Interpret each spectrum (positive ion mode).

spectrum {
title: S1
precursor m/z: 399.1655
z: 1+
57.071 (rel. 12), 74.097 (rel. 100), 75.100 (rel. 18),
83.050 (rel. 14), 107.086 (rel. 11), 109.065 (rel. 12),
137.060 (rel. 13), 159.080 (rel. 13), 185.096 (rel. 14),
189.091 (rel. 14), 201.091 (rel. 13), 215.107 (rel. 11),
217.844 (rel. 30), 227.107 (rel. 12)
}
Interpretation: Tentative composition C19H27O9+. Another ion of the same compound would help confirm this. Eluted at 3.9 min.

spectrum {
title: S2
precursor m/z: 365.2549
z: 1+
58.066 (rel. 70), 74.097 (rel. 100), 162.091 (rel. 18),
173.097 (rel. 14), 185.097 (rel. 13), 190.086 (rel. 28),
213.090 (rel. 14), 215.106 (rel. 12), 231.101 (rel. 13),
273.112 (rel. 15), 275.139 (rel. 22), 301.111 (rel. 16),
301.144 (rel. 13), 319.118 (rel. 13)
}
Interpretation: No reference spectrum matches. Formula: undetermined. Small ions: 74.097 C4H12N+. Eluted at 3.7 min.

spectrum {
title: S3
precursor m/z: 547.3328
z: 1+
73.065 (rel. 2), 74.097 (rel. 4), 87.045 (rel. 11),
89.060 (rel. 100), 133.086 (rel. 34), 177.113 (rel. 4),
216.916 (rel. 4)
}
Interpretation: Fragments: 133.086 C6H13O3+, 89.060 C4H9O2+. [M+H]+ of C24H50O13, probably dodecaethylene glycol, OCCOCCOCCOCCOCCOCCOCCOCCOCCOCCOCCOCCO. Likely class: Organooxygen compounds. Eluted at 3.7 min.
Ranked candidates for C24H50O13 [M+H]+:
84% dodecaethylene glycol, OCCOCCOCCOCCOCCOCCOCCOCCOCCOCCOCCOCCO
16% none of these

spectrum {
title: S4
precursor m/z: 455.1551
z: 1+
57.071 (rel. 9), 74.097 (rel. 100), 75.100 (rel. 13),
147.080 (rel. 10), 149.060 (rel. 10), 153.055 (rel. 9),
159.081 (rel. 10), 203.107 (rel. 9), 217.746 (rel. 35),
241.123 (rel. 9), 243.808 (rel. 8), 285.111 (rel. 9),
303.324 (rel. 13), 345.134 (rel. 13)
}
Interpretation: Tentative composition C21H27O11+. Another ion of the same compound would help confirm this. Some main peaks are unassigned, so the spectrum may be mixed. Eluted at 3.5 min.

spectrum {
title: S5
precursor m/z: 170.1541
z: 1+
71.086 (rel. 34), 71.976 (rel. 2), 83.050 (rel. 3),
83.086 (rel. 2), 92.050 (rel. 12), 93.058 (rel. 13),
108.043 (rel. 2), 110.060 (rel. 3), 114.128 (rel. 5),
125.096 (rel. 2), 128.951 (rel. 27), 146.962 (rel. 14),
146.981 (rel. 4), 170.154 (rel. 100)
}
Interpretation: Composition C10H20NO+; not identified further. Possibly formed in the source. Eluted at 4.0 min.

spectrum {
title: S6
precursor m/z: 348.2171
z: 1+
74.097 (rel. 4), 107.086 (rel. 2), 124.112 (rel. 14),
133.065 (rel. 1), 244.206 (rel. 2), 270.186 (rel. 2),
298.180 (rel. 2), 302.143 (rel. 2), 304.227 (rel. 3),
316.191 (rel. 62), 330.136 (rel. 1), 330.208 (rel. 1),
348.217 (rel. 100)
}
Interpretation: Peaks explained: 316.191 C19H26NO3+, 124.112 C8H14N+. Ion C20H30NO4+, likely [M+H]+ of C20H29NO4; structure open. Eluted at 3.8 min.

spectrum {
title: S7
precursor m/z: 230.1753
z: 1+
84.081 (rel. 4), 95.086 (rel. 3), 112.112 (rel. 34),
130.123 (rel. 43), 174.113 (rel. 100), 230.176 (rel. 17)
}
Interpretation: [M+H]+ of C12H23NO3, probably Icaridin, CCC(C)OC(=O)N1CCCCC1CCO. Eluted at 3.2 min.
Ranked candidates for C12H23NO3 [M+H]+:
81% Icaridin, CCC(C)OC(=O)N1CCCCC1CCO
19% none of these

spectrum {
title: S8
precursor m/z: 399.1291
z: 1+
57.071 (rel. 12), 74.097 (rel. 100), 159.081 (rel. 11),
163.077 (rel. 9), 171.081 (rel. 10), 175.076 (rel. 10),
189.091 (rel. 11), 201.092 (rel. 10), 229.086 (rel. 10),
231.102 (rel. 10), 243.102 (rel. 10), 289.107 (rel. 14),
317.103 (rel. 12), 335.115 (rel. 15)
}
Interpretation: Assigned ions: 335.115 C17H19O7+, 317.103 C17H17O6+, 289.107 C16H17O5+, 57.071 C4H9+. Ion C18H23O10+, likely [M+H]+ of C18H22O10; structure open. Some main peaks are unassigned, so the spectrum may be mixed. Eluted at 3.2 min.

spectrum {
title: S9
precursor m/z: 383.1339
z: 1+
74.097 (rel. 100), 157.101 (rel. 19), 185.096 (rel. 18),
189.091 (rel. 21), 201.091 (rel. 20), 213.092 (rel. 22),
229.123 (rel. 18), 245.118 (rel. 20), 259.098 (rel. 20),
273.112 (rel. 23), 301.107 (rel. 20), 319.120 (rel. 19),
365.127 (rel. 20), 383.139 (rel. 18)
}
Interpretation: Assigned ions: 245.118 C15H17O3+, 213.092 C14H13O2+, 201.091 C13H13O2+, 189.091 C12H13O2+. Ion C18H23O9+, likely [M+H]+ of C18H22O9; structure open. Eluted at 3.4 min.

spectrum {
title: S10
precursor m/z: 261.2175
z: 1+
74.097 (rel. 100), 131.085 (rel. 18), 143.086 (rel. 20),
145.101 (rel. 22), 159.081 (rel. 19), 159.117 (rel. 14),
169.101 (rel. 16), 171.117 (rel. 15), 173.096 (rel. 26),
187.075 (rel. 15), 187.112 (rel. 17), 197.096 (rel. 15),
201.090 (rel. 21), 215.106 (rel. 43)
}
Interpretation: Tentative composition C13H29N2O3+. A better scan would help confirm this. Some main peaks are unassigned, so the spectrum may be mixed. Eluted at 3.3 min.

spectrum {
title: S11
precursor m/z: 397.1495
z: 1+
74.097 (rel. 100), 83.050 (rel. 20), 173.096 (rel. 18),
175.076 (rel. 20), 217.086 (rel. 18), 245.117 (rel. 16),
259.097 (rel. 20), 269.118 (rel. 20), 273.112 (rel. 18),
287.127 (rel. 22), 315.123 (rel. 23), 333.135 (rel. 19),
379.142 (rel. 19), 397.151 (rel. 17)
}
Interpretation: Ion C19H25O9+, likely [M+H]+ of C19H24O9; structure open. Eluted at 3.7 min.

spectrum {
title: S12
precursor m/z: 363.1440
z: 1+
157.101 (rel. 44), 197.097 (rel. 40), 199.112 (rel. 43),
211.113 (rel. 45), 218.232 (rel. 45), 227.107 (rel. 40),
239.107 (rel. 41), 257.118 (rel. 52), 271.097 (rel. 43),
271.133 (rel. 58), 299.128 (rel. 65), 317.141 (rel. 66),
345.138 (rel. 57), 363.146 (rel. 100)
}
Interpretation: Main product ions: 299.128 C18H19O4+, 271.133 C17H19O3+. Ion C19H23O7+, likely [M+H]+ of C19H22O7; structure open. Eluted at 3.9 min.
Ranked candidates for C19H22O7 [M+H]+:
12% Nagilactone C, CC(C)c1oc(=O)cc2c1C(O)C1OC(=O)C3(C)C(O)C4OC4C2(C)C13
88% none of these

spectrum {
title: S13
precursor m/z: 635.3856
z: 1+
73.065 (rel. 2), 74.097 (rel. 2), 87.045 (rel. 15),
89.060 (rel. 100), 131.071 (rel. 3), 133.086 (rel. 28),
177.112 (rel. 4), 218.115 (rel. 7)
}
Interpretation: Fragment formulas: 133.086 C6H13O3+, 89.060 C4H9O2+, 87.045 C4H7O2+. [M+H]+ of C28H58O15, probably HO-PEG14-OH, OCCOCCOCCOCCOCCOCCOCCOCCOCCOCCOCCOCCOCCOCCO. Eluted at 4.1 min.
Ranked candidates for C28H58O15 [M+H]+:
82% HO-PEG14-OH, OCCOCCOCCOCCOCCOCCOCCOCCOCCOCCOCCOCCOCCOCCO
18% none of these

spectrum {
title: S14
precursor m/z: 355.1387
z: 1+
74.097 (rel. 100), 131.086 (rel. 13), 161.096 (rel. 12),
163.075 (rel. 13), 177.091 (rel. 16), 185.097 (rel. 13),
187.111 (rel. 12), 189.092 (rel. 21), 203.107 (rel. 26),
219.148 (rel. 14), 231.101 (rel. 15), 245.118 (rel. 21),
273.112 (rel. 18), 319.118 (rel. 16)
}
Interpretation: Main product ions: 245.118 C15H17O3+, 203.107 C13H15O2+, 189.092 C12H13O2+. Ion C17H23O8+, likely [M+H]+ of C17H22O8; structure open. Eluted at 3.6 min.

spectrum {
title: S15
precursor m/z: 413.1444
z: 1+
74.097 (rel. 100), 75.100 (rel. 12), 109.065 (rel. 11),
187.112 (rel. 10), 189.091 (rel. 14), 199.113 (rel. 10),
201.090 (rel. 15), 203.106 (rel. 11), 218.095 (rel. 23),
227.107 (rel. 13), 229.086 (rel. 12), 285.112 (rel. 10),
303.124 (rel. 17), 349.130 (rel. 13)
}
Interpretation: Composition C19H25O10+; not identified further. A better scan would help confirm this. Eluted at 3.7 min.

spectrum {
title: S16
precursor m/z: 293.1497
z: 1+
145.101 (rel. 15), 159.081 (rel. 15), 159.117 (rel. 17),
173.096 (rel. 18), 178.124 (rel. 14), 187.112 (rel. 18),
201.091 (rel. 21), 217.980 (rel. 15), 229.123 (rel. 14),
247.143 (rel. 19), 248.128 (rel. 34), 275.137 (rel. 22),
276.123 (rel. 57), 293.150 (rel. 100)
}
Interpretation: Tentative composition C15H21N2O4+. A better scan would help confirm this. Eluted at 3.6 min.

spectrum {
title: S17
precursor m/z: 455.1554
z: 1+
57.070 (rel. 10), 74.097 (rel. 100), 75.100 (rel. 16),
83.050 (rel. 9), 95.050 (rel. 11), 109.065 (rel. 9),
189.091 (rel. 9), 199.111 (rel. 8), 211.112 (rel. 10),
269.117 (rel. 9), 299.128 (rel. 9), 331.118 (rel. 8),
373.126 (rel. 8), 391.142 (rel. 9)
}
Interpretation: Tentative composition C21H27O11+. Another ion of the same compound would help confirm this. Some main peaks are unassigned, so the spectrum may be mixed. Eluted at 3.9 min.

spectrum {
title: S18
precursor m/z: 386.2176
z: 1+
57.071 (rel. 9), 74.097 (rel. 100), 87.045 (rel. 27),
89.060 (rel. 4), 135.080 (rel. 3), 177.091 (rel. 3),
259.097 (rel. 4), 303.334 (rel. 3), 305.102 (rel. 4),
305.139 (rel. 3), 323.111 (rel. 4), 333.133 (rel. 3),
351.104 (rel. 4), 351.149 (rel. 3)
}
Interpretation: Tentative composition C19H32NO7+. Eluted at 3.5 min.

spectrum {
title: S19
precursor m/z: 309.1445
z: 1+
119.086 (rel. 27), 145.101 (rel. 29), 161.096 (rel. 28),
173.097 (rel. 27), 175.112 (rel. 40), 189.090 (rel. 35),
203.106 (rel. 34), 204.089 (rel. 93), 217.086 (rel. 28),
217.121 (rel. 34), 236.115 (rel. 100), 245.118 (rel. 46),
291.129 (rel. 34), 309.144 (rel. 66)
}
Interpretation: Tentative composition C15H21N2O5+. Another ion of the same compound would help confirm this. Eluted at 3.6 min.

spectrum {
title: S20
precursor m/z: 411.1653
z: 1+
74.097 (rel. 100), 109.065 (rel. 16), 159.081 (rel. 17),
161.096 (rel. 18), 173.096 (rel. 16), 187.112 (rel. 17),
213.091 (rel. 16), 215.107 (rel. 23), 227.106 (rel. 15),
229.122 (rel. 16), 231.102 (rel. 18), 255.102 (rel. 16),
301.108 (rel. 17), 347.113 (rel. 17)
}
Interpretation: Ion C20H27O9+, likely [M+H]+ of C20H26O9; structure open. Eluted at 3.9 min.

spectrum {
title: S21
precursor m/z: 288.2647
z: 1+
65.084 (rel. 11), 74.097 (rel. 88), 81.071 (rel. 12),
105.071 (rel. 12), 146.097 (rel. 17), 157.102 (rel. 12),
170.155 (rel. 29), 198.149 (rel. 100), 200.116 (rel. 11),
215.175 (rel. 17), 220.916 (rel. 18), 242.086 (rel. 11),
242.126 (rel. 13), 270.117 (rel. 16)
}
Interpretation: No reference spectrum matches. Candidate ion formulas, none certain: C15H34N3O2+ (score 0.08, explains 37%). Small ions: 81.071 C6H9+, 74.097 C4H12N+. Eluted at 4.0 min.

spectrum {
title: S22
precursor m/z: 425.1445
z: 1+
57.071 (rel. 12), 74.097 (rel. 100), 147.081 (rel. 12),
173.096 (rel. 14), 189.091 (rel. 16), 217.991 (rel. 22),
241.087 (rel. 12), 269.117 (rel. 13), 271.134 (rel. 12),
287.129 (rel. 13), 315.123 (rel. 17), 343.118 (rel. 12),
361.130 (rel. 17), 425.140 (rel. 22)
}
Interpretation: Peaks explained: 361.130 C19H21O7+, 315.123 C18H19O5+, 189.091 C12H13O2+, 173.096 C12H13O+. Tentative composition C20H25O10+. Eluted at 4.0 min.

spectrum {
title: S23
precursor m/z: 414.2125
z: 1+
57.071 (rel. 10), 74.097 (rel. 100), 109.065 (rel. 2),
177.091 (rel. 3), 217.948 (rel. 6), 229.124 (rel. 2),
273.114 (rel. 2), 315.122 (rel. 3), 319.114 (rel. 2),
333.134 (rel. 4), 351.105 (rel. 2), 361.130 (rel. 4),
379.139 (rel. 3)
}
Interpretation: Tentative composition C20H32NO8+. The call may need more than this one scan. Eluted at 3.8 min.

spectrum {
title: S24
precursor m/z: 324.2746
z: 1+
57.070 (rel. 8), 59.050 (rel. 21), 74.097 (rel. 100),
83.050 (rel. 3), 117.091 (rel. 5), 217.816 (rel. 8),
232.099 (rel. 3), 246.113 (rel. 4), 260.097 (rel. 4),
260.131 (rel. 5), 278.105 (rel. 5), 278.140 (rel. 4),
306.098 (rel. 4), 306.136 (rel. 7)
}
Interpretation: Tentative composition C16H38NO5+. Eluted at 3.8 min.

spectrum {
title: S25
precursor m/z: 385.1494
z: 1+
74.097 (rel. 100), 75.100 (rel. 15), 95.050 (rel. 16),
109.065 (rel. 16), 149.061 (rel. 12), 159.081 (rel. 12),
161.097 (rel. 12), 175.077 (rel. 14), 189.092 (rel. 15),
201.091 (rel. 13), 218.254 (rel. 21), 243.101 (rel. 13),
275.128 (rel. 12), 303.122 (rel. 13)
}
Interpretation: Tentative composition C18H25O9+. Eluted at 3.6 min.

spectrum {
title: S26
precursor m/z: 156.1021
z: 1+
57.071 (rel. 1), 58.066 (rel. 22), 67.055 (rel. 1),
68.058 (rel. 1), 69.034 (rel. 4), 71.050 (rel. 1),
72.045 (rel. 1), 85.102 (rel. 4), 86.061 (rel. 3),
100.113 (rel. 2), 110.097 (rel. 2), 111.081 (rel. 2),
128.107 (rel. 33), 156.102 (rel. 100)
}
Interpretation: Main product ions: 128.107 C7H14NO+, 85.102 C6H13+, 58.066 C3H8N+. Ion C8H14NO2+, likely [M+H]+ of C8H13NO2; structure open. Eluted at 3.3 min.
Ranked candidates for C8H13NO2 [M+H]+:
12% 3,3,4,4-tetramethylpyrrolidine-2,5-dione, CC1(C)C(=O)NC(=O)C1(C)C
3% 3-methyl-4-propan-2-ylpyrrolidine-2,5-dione, CC(C)C1C(=O)NC(=O)C1C
85% none of these

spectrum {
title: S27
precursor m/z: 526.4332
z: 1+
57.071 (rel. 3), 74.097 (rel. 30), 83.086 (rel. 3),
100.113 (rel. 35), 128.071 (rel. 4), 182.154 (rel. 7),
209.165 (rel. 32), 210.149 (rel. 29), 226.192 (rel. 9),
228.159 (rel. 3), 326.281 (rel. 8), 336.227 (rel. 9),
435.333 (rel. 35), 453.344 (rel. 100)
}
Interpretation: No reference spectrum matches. Formula: undetermined. Small ions: 100.113 C6H14N+, 74.097 C4H12N+. Eluted at 4.1 min.

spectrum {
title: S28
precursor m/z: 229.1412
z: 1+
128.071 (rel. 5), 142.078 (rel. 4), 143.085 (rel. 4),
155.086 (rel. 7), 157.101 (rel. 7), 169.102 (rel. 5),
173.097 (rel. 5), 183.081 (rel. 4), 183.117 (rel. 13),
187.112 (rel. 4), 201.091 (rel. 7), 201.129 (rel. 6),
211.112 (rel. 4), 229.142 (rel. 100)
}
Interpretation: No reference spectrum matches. Formula: undetermined. Eluted at 3.7 min.

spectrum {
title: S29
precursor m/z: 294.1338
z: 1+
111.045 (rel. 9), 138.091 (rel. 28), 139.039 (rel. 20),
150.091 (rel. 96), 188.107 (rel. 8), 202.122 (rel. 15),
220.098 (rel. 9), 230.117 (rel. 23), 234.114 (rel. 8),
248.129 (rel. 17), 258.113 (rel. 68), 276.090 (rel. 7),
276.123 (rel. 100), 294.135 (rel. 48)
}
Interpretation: Ion C15H20NO5+, likely [M+H]+ of C15H19NO5; structure open. Eluted at 3.6 min.

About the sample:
Source given for the study: environmental samples
MS platform: Q Exactive HF
Preparation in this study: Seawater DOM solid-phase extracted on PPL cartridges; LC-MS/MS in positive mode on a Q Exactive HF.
Method: LC-MS/MS positive mode, Q Exactive HF
Setting: ocean cast 12
Extract: PPL solid-phase extraction
Material: seawater dissolved organic matter
Dataset: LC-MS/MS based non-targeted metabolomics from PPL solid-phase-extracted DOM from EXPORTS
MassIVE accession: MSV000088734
